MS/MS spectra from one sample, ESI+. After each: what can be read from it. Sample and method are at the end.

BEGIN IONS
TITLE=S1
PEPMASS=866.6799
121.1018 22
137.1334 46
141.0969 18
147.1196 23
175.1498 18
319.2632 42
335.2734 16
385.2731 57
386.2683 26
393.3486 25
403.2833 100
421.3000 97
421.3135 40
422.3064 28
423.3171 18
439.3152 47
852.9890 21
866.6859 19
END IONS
Small ions: 137.1334 C10H17+. Retention time: 5.7 min. Energy setting: 20.

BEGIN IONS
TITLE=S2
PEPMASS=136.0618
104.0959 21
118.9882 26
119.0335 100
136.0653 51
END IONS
Tentative composition C5H6N5+. Retention time: 0.3 min. Energy setting: 20.

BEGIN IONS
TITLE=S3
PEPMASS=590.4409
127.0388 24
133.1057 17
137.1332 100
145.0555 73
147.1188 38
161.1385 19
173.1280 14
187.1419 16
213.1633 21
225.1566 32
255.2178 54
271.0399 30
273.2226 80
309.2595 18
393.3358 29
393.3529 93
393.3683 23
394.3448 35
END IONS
Tentative composition C35H60NO6+. Retention time: 3.0 min. Energy setting: 20.

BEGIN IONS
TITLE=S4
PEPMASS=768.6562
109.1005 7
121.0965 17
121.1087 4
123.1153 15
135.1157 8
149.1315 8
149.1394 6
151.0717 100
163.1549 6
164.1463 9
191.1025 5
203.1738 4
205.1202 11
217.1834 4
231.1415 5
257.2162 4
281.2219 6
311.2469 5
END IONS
Small ions: 163.1549 C6H19N4O+, 149.1394 C5H17N4O+, 109.1005 C8H13+. Retention time: 6.3 min. Energy setting: 20.

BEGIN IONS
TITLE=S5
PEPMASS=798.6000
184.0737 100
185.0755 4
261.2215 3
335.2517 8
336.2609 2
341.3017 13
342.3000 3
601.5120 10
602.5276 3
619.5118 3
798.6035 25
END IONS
Tentative composition C45H85NO8P+. Retention time: 4.6 min. Energy setting: 20.

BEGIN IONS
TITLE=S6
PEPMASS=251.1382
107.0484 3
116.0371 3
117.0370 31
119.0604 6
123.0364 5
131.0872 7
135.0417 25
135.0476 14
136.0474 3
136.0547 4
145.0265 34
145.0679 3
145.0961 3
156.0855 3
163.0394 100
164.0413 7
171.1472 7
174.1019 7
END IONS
Small ions: 174.1019 C10H12N3+, 119.0604 C7H7N2+. Retention time: 0.3 min. Energy setting: 20.

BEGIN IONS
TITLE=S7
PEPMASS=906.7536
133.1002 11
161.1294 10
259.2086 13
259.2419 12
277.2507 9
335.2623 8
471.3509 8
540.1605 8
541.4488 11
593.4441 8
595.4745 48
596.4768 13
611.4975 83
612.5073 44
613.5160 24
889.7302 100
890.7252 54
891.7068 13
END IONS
Mass differences fit NH3 to 889.7302. Tentative composition C58H100NO6+. Retention time: 7.7 min. Energy setting: 20.

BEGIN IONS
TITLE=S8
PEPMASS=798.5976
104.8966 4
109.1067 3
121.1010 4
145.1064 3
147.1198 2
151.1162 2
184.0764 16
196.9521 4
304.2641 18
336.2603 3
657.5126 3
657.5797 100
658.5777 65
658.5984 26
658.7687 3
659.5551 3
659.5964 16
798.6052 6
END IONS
Mass differences fit C2H8NO4P to 657.5797. Tentative composition C45H85NO8P+. Likely class: Glycerophospholipids. A better scan would help confirm this. Retention time: 5.3 min. Energy setting: 20.

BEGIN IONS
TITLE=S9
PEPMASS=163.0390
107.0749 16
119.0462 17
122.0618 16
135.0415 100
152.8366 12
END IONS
The ion is C9H7O3+. Another ion of the same compound would help confirm this. Retention time: 0.3 min. Energy setting: 20.

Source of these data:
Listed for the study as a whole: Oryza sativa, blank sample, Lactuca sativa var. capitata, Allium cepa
MS platform: Waters Xevo G2 Q-Tof
Sample: organism: Luffa aegyptiaca; growth med: soil (promix and vermiculite); tissue: leaf, stem
Project: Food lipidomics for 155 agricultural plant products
